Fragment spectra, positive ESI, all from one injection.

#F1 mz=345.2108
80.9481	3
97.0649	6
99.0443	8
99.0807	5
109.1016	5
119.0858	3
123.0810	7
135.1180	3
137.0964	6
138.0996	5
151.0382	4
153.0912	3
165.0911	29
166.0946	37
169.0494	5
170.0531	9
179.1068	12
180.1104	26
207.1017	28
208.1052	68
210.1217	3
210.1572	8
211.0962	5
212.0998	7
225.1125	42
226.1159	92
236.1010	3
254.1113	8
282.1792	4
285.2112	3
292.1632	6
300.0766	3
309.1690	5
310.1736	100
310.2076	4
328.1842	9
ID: Ion formula C17H30NO6+; adduct and structure open. The selected precursor is its M+1 isotope peak. Elutes at 465 s.

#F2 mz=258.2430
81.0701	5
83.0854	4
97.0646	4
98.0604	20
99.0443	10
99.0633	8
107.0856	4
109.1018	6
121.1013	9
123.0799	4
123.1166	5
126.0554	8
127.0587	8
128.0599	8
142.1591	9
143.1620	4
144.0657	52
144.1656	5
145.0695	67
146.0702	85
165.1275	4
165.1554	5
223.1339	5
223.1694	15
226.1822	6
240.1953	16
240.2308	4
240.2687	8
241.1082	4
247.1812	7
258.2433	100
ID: Tentative composition C15H32NO2+. Elutes at 467 s.

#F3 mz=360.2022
81.0702	10 C6H9+
93.0700	10 C7H9+
95.0491	8 C6H7O+
95.0855	14 C7H11+
97.0650	26 C6H9O+
99.0443	20 C5H7O2+
99.0804	6 C6H11O+
107.0859	8 C8H11+
109.0649	16 C7H9O+
109.1013	12 C8H13+
111.0804	12 C7H11O+
113.0596	23 C6H9O2+
115.0752	10 C6H11O2+
119.0856	11 C9H11+
121.1011	15 C9H13+
123.0804	33 C8H11O+
125.0963	11 C8H13O+
127.0754	9 C7H11O2+
133.1012	9 C10H13+
137.0963	17 C9H13O+
139.1116	7 C9H15O+
149.0965	11 C10H13O+
155.0698	7 C8H11O3+
155.1066	7 C9H15O2+
161.1333	6 C12H17+
165.0912	100 C10H13O2+
167.0350	18 C8H7O4+
177.0916	9 C11H13O2+
181.0867	6 C10H13O3+
207.1019	9
211.0961	20 C11H15O4+
223.0971	21
251.0913	45
269.1024	64
287.1127	13 C13H19O7+
300.1557	14
ID: C17H30NO7+; most likely C17H26O7 as [M+NH4]+. No structure assigned. Confidence 0.88. Elutes at 468 s.

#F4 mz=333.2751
80.9478	3
81.0701	6 C6H9+
83.0857	4 C6H11+
95.0858	7 C7H11+
97.0650	4
107.0854	5 C8H11+
109.1013	4 C8H13+
111.0805	3
123.0805	3
163.1483	18 C12H19+
173.1327	10 C13H17+
181.1583	11 C12H21O+
209.1538	4
210.1853	4
220.1697	3
226.1796	4
227.1643	24
238.1804	88 C14H24NO2+
245.1750	100 C13H25O4+
256.1909	97 C14H26NO3+
315.3094	3
ID: C17H37N2O4+; most likely C17H33NO4 as [M+NH4]+. No structure assigned. Confidence 0.72. Elutes at 468 s.

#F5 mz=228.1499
79.0544	5 C6H7+
81.0701	41 C6H9+
83.0858	39 C6H11+
85.0649	7
91.0542	7 C7H7+
93.0700	15 C7H9+
95.0857	100 C7H11+
97.0650	10
97.1013	27 C7H13+
99.0806	4
105.0700	9 C8H9+
107.0857	10 C8H11+
109.1014	65 C8H13+
111.0806	11
111.1170	4 C8H15+
119.0857	22 C9H11+
121.1013	5 C9H13+
123.0806	6
123.1170	8 C9H15+
129.0915	4
133.1014	21 C10H13+
135.1168	6 C10H15+
137.0963	8
147.1169	14 C11H15+
149.1327	9
151.1125	5
151.1482	12
175.1484	76
184.1121	3
193.1589	33
210.1856	3
211.1697	10
228.1498	13 precursor
ID: Tentative composition C14H18N3+. Confidence 0.76. Elutes at 469 s.

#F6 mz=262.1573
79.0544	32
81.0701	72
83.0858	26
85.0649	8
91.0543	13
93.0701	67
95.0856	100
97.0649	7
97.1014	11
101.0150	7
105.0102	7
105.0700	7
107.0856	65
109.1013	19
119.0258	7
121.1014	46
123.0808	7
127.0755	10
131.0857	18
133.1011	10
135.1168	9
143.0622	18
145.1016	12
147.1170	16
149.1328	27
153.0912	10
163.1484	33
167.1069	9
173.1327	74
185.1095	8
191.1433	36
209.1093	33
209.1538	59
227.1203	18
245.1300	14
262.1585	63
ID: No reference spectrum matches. No formula scored well. Neutral losses: NH3 to 245.1300, H2O + NH3 to 227.1203. By mass alone: 173.1327 C13H17+, 149.1328 C11H17+, 147.1170 C11H15+, 145.1016 C11H13+, 135.1168 C10H15+, 133.1011 C10H13+, 131.0857 C10H11+, 127.0755 C7H11O2+, 123.0808 C8H11O+, 121.1014 C9H13+, 109.1013 C8H13+, 107.0856 C8H11+, 105.0700 C8H9+, 97.1014 C7H13+, 97.0649 C6H9O+, 95.0856 C7H11+, 93.0701 C7H9+, 91.0543 C7H7+, 85.0649 C5H9O+, 83.0858 C6H11+, 81.0701 C6H9+, 79.0544 C6H7+. Elutes at 474 s.

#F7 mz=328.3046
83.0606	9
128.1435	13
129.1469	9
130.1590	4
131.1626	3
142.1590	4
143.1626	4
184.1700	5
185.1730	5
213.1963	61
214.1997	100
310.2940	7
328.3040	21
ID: Ion formula C19H39N2O2+; adduct and structure open. The selected precursor is its M+1 isotope peak. Elutes at 474 s.

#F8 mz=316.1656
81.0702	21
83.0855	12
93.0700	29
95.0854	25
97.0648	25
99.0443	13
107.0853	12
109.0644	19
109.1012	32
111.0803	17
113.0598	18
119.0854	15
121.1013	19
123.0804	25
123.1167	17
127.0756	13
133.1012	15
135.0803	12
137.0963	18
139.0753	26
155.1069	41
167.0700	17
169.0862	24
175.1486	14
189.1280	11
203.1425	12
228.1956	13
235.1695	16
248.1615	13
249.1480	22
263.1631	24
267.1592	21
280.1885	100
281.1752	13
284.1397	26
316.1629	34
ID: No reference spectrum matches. No formula scored well. Neutral losses: CH4O to 284.1397, HCl to 280.1885. By mass alone: 155.1069 C9H15O2+, 137.0963 C9H13O+, 135.0803 C9H11O+, 133.1012 C10H13+, 127.0756 C7H11O2+, 123.1167 C9H15+, 123.0804 C8H11O+, 121.1013 C9H13+, 119.0854 C9H11+, 113.0598 C6H9O2+, 111.0803 C7H11O+, 109.1012 C8H13+, 107.0853 C8H11+, 99.0443 C5H7O2+, 97.0648 C6H9O+, 95.0854 C7H11+, 93.0700 C7H9+, 83.0855 C6H11+, 81.0702 C6H9+. Elutes at 474 s.

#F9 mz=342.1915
83.0494	28 C5H7O+
85.0286	33 C4H5O2+
107.0857	5 C8H11+
109.0649	5 C7H9O+
111.0442	5 C6H7O2+
123.0804	8 C8H11O+
133.1012	6 C10H13+
135.0806	21 C9H11O+
137.0962	7 C9H13O+
139.0755	6 C8H11O2+
149.0962	9 C10H13O+
159.0808	6 C11H11O+
161.0966	4
163.0756	23 C10H11O2+
167.0342	4
175.1126	5 C12H15O+
177.0912	20 C11H13O2+
179.1067	5 C11H15O2+
179.1431	9 C12H19O+
185.0446	24 C8H9O5+
195.1017	27 C11H15O3+
195.1379	5 C12H19O2+
201.1273	4
205.0861	57
215.1438	6 C15H19O+
219.1382	7 C14H19O2+
221.1172	9 C13H17O3+
223.0968	73 C12H15O4+
233.0809	8
233.1538	10 C15H21O2+
243.1384	4 C16H19O2+
251.0916	54
261.1490	28 C16H21O3+
279.1594	100 C16H23O4+
307.1906	4
342.1915	22 precursor
ID: C17H28NO6+; most likely C17H24O6 as [M+NH4]+. No structure assigned. Confidence 0.88. Elutes at 477 s.

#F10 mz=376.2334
81.0699	6 C6H9+
83.0491	5 C5H7O+
83.0858	5 C6H11+
85.0286	12 C4H5O2+
85.0648	5 C5H9O+
93.0702	9 C7H9+
94.9953	4
95.0494	4 C6H7O+
95.0855	11 C7H11+
97.0649	24 C6H9O+
99.0442	100 C5H7O2+
99.0805	8 C6H11O+
107.0857	8 C8H11+
109.0649	8 C7H9O+
109.1012	7 C8H13+
111.0808	16 C7H11O+
113.0597	32 C6H9O2+
115.0756	4 C6H11O2+
119.0852	4 C9H11+
121.1014	8 C9H13+
123.0807	12 C8H11O+
123.1080	4
125.0967	5 C8H13O+
127.0754	5 C7H11O2+
135.0809	5 C9H11O+
137.0964	9 C9H13O+
151.1118	4
153.0918	5 C9H13O2+
165.0914	8 C10H13O2+
183.0296	6 C8H7O5+
193.0855	4 C11H13O3+
195.1754	5 C13H23O+
250.1798	5 C15H24NO2+
255.2117	4
269.1392	7
312.2899	5
ID: Tentative composition C18H34NO7+. Confidence 0.57. Elutes at 478 s.

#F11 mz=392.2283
99.0442	100 C5H7O2+
113.0598	10 C6H9O2+
149.0235	29 C8H5O3+
150.0269	14
259.1539	4
269.1387	5
327.1956	3
ID: Tentative composition C18H34NO8+. The call may need more than this one scan. Confidence 0.65. Elutes at 480 s.
Chance of each structure for C18H30O8 [M+NH4]+: 30% C=C(C)C(=O)OCCOCCOCCOCCOCCOC(=O)C(=C)C | 70% not listed

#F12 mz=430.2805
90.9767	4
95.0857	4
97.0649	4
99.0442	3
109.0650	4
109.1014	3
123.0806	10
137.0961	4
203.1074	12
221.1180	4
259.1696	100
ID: Tentative composition C22H40NO7+. The call may need more than this one scan. Much of the strong signal is not assigned to this ion. Elutes at 482 s.

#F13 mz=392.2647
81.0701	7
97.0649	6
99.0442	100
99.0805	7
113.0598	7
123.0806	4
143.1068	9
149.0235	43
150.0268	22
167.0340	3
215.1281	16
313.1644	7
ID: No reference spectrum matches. No formula scored well. By mass alone: 143.1068 C8H15O2+, 113.0598 C6H9O2+, 99.0805 C6H11O+, 99.0442 C5H7O2+, 97.0649 C6H9O+, 81.0701 C6H9+. Elutes at 482 s.

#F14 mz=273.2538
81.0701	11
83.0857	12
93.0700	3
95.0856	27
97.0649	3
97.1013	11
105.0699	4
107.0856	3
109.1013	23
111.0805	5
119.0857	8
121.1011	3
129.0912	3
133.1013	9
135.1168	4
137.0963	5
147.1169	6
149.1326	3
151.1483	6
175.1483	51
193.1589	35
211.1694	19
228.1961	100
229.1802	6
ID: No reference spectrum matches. Formula candidates: C15H33N2O2+ (score 0.09, explains 69%). Neutral losses: C2H7N to 228.1961. By mass alone: 151.1483 C11H19+, 109.1013 C8H13+, 97.1013 C7H13+, 95.0856 C7H11+, 83.0857 C6H11+, 81.0701 C6H9+. Elutes at 484 s.

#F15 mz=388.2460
81.0701	3
83.0858	19 C6H11+
89.0598	6 C4H9O2+
95.0856	6 C7H11+
97.0649	7 C6H9O+
98.9843	21 H4O4P+
99.0440	7 C5H7O2+
101.0598	3
101.0962	15 C6H13O+
107.0855	4 C8H11+
109.0650	4
109.1015	6 C8H13+
111.0805	5 C7H11O+
113.0599	6 C6H9O2+
115.0761	3
121.1011	5 C9H13+
123.0808	12 C8H11O+
123.1169	3
125.0001	9 C2H6O4P+
125.0962	4
133.0862	4
139.0753	4
139.1118	4
143.0106	32 C2H8O5P+
169.0260	3
179.1059	4
187.0369	5 C4H12O6P+
199.0732	15 C6H16O5P+
243.0994	100 C8H20O6P+
299.1612	5 C12H28O6P+
343.1884	62 C14H32O7P+
ID: C16H39NO7P+; most likely C16H35O7P as [M+NH4]+. No structure assigned. Confidence 0.81. Elutes at 486 s.
Chance of each structure for C16H35O7P [M+NH4]+: 10% CCCCOCCOP(=O)(OCCOCC)OCCOCCCC (in silico) | 90% not listed

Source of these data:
Source given for the study: Ocean Environmental Samples
Instrument: Q Exactive
Sample: method: Q Exactive LC-MS
Dataset: 220420 PlumesBlooms EnvMetabOrbi
